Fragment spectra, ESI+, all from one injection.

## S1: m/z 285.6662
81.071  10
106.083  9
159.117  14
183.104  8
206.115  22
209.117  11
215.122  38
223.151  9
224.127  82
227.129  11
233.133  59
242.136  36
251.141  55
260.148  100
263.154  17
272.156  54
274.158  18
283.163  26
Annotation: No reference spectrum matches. No formula scored well. Low-mass fragments fit 81.071 C6H9+. Retention time: 5.0 min.

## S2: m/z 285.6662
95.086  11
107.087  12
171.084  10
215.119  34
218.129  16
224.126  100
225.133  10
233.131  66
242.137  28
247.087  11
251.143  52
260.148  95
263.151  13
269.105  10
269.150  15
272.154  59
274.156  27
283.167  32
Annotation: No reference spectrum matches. No formula scored well. Retention time: 5.1 min.

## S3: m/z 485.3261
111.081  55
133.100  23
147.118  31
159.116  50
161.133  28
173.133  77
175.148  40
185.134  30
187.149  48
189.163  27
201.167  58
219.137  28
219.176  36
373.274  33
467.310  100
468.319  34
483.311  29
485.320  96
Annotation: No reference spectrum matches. No formula scored well. Low-mass fragments fit 173.133 C13H17+, 147.118 C11H15+. Retention time: 5.1 min.

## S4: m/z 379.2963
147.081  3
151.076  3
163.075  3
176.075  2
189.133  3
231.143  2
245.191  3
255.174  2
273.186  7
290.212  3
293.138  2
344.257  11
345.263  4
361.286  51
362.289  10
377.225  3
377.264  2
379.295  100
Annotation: Likely formula C22H38N2O3 ([M+H]+, ion C22H39N2O3+). Confidence 0.78. Retention time: 5.1 min.

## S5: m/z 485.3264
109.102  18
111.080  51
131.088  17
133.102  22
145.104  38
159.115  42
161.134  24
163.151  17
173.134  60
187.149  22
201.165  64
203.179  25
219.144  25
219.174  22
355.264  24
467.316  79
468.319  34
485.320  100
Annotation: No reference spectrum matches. No formula scored well. Losses from the precursor: H2O to 467.316. Low-mass fragments fit 161.134 C12H17+, 133.102 C10H13+, 109.102 C8H13+. Retention time: 5.1 min.

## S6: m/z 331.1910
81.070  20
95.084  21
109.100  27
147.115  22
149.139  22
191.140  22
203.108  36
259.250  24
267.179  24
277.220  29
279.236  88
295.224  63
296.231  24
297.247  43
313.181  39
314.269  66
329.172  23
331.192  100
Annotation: Tentative composition C20H27O4+. Much of the strong signal is not assigned to this ion. Retention time: 5.1 min.

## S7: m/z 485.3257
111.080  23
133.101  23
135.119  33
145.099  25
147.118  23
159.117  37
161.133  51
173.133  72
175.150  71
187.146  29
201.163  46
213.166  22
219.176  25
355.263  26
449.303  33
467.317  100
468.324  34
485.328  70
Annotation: Likely formula C30H44O5 ([M+H]+, ion C30H45O5+). Confidence 0.72. Retention time: 5.2 min.

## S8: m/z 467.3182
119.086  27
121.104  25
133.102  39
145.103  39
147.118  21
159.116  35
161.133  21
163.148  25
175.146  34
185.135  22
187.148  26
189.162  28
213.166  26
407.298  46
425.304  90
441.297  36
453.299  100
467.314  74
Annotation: Tentative composition C30H43O4+. Another ion of the same compound would help confirm this. Confidence 0.72. Retention time: 5.2 min.

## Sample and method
Organism: Mus musculus
Mass spectrometer: maXis
Study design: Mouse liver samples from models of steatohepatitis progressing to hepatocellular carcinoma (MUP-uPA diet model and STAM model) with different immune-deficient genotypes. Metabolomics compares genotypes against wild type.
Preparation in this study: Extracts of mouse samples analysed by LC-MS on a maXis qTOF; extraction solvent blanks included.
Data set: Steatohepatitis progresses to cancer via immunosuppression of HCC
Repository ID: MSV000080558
